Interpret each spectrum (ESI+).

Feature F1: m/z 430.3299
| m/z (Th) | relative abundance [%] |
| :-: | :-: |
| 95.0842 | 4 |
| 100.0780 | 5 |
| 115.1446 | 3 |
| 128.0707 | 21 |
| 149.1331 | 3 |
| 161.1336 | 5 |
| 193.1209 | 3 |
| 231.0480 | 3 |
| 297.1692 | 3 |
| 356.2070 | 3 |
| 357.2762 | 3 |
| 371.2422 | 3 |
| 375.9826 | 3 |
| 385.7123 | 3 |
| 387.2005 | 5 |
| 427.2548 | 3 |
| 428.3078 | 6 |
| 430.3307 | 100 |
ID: Composition C27H44NO3+; not identified further. A better scan would help confirm this. It comes off at 3.0 min.

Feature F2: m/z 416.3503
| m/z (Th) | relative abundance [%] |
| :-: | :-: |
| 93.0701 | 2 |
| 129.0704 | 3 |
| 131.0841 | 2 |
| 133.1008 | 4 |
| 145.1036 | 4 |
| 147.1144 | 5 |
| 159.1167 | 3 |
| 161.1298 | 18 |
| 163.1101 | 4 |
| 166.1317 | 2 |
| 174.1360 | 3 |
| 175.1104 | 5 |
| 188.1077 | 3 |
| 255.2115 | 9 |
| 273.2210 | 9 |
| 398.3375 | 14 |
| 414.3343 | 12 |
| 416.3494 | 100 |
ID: Ion formula probably C27H46NO2+. It comes off at 3.4 min.

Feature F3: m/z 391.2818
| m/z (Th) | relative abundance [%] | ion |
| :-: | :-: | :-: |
| 107.0852 | 12 | C8H11+ |
| 145.1022 | 12 |  |
| 149.1286 | 11 |  |
| 171.1143 | 11 |  |
| 199.1471 | 9 | C15H19+ |
| 215.1796 | 12 | C16H23+ |
| 245.1646 | 9 |  |
| 259.1675 | 10 | C17H23O2+ |
| 273.1851 | 9 | C18H25O2+ |
| 309.2571 | 25 | C23H33+ (loss of CH6O4) |
| 310.2599 | 9 |  |
| 327.2651 | 38 |  |
| 328.2667 | 16 |  |
| 337.2490 | 21 |  |
| 355.2631 | 100 | C24H35O2+ (loss of 2 H2O) |
| 356.2648 | 20 |  |
| 373.2738 | 63 | C24H37O3+ (loss of H2O) |
| 374.2751 | 20 |  |
ID: Composition C24H39O4+; not identified further. A better scan would help confirm this. It comes off at 3.5 min.

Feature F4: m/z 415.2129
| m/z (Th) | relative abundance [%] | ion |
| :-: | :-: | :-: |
| 85.0956 | 5 |  |
| 119.0845 | 100 | C9H11+ |
| 120.0828 | 9 |  |
| 125.0920 | 5 |  |
| 135.0561 | 5 |  |
| 135.0768 | 5 |  |
| 149.9977 | 5 |  |
| 151.0972 | 6 | C6H15O4+ |
| 155.0865 | 5 | C12H11+ |
| 171.1364 | 8 |  |
| 173.0966 | 6 | C12H13O+ |
| 175.1446 | 17 |  |
| 181.9736 | 5 |  |
| 182.9746 | 5 |  |
| 269.0325 | 5 |  |
| 302.1435 | 6 |  |
| 413.1638 | 6 |  |
| 413.2876 | 6 |  |
ID: Ion formula probably C24H31O6+. It comes off at 3.7 min.
Chance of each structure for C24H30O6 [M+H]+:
- Dimethyldibenzylidene sorbitol, Cc1ccc(C2OC3COC(c4ccc(C)c(C)c4)OC3C(C(O)CO)O2)cc1C: 0.07
- CCc1ccc(C2OC3COC(c4ccc(CC)cc4)OC3C(C(O)CO)O2)cc1: 0.04
- not listed: 0.89

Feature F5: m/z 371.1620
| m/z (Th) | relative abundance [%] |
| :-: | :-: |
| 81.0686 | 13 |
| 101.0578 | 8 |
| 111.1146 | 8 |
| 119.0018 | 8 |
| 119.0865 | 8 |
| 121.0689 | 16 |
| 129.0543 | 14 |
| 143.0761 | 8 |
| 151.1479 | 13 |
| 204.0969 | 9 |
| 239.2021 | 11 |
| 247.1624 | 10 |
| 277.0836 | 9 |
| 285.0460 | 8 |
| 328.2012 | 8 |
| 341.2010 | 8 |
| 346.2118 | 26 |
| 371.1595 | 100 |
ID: No confident formula. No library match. It comes off at 3.7 min.

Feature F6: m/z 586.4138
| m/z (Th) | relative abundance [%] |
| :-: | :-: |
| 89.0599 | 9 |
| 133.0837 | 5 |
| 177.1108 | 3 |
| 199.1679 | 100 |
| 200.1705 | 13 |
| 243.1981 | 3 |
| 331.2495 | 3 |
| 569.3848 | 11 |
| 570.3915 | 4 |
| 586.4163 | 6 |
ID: Losses from the precursor: NH3 to 569.3848. No confident formula. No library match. It comes off at 3.8 min.

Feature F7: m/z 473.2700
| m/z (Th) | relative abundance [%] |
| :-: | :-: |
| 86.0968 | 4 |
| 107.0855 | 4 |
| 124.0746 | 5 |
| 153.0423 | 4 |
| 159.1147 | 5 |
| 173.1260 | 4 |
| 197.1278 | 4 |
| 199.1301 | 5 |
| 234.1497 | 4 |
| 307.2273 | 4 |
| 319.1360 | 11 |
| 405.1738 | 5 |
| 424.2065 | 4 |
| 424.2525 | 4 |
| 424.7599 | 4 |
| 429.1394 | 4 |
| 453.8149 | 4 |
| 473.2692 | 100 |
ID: No confident formula. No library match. It comes off at 3.9 min.

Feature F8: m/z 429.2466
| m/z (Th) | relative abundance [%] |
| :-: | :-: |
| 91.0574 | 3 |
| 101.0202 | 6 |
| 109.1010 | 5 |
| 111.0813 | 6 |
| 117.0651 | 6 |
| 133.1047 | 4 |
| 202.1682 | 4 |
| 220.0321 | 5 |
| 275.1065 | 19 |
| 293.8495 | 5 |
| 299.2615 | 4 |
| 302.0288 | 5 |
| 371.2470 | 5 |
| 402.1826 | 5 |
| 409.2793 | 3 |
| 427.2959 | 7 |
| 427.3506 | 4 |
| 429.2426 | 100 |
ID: No confident formula. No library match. It comes off at 3.9 min.

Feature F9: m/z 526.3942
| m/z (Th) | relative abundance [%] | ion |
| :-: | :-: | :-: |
| 89.0590 | 4 | C4H9O2+ |
| 133.0841 | 4 |  |
| 227.1995 | 100 | C14H27O2+ |
| 228.2036 | 14 |  |
| 509.3669 | 6 | C26H53O9+ (loss of NH3) |
| 526.3943 | 3 | C26H56NO9+ (precursor) |
ID: Likely CCCCCCCCCCCC(=O)OCCOCCOCCOCCOCCOCCOCCO or a close isomer (C26H52O9, [M+NH4]+). It comes off at 4.4 min.
Chance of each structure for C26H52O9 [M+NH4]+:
- CCCCCCCCCCCC(=O)OCCOCCOCCOCCOCCOCCOCCO: 0.73
- not listed: 0.27

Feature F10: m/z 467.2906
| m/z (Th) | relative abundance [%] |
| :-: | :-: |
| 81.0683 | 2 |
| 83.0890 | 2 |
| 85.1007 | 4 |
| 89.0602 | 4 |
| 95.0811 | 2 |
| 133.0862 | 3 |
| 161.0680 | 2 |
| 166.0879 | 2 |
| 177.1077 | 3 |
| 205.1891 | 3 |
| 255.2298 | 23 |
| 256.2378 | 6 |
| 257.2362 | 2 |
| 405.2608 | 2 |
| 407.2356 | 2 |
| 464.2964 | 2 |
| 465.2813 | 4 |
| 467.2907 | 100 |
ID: No confident formula. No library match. It comes off at 4.8 min.

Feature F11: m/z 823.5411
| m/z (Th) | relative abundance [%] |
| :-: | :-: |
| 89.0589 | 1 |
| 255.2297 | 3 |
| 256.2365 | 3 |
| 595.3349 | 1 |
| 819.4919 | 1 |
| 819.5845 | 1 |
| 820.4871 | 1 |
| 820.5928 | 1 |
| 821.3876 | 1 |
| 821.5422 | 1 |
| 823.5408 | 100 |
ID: Ion formula probably C40H80NaO15+. This ion alone may not settle the call. It comes off at 4.9 min.

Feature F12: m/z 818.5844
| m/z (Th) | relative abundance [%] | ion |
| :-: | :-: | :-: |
| 89.0610 | 4 |  |
| 133.0831 | 6 |  |
| 177.1127 | 6 | C8H17O4+ |
| 221.1386 | 2 |  |
| 255.2301 | 100 | C16H31O2+ |
| 256.2335 | 16 |  |
| 387.3098 | 3 |  |
| 595.3297 | 4 |  |
| 801.5618 | 12 |  |
| 802.5589 | 8 |  |
| 818.5838 | 41 | C40H84NO15+ (precursor) |
ID: Ion formula probably C40H84NO15+. This ion alone may not settle the call. It comes off at 4.9 min.

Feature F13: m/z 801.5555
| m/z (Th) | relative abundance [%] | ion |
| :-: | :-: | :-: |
| 89.0588 | 11 | C4H9O2+ |
| 133.0855 | 11 | C6H13O3+ |
| 177.1137 | 4 |  |
| 255.2314 | 100 | C16H31O2+ |
| 256.2350 | 17 |  |
ID: Likely CCCCCCCCCCCCCC(=O)OCCOCCOCCOCCOCCOCCOCCOCCOCCOCCOCCOCCOCCO or a close isomer (C40H80O15, [M+H]+). It comes off at 4.9 min.
Chance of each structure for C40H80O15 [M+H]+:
- CCCCCCCCCCCCCC(=O)OCCOCCOCCOCCOCCOCCOCCOCCOCCOCCOCCOCCOCCO: 0.74
- not listed: 0.26

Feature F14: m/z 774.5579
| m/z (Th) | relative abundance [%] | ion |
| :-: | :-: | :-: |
| 89.0582 | 6 |  |
| 133.0854 | 8 | C6H13O3+ |
| 177.1141 | 3 |  |
| 221.1324 | 3 |  |
| 239.1575 | 2 |  |
| 255.2314 | 100 | C16H31O2+ |
| 256.2346 | 11 |  |
| 387.3155 | 3 |  |
| 397.2722 | 2 |  |
| 757.5314 | 8 | C38H77O14+ (loss of NH3) |
| 758.5372 | 2 |  |
| 774.5582 | 20 | C38H80NO14+ (precursor) |
ID: [M+NH4]+ of C38H76O14; a weak lead is CCCCCCCCCCCCCC(=O)OCCOCCOCCOCCOCCOCCOCCOCCOCCOCCOCCOCCO or something close to it. It comes off at 4.9 min.
Chance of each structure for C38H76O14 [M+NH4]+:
- CCCCCCCCCCCCCC(=O)OCCOCCOCCOCCOCCOCCOCCOCCOCCOCCOCCOCCO: 0.69
- not listed: 0.31

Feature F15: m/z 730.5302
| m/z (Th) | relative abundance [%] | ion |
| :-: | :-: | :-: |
| 81.0705 | 2 |  |
| 89.0578 | 6 |  |
| 133.0837 | 6 |  |
| 177.1107 | 6 |  |
| 255.2316 | 100 | C16H31O2+ |
| 256.2350 | 18 |  |
| 299.2556 | 3 |  |
| 387.3130 | 3 |  |
| 713.5035 | 9 | C36H73O13+ (loss of NH3) |
| 714.5049 | 3 |  |
| 730.5325 | 22 | C36H76NO13+ (precursor) |
ID: Ion formula probably C36H76NO13+. This ion alone may not settle the call. It comes off at 5.0 min.

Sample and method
Organism: Homo sapiens
Instrument: maXis
Material: feces (swab extract)
Method: RP C18 LC-MS/MS positive, maXis qTOF
Extract: 90% ethanol
Project: AMG 500 antibiotics 09222016
Keywords: Fecal, American Gut, antibiotic
Accession: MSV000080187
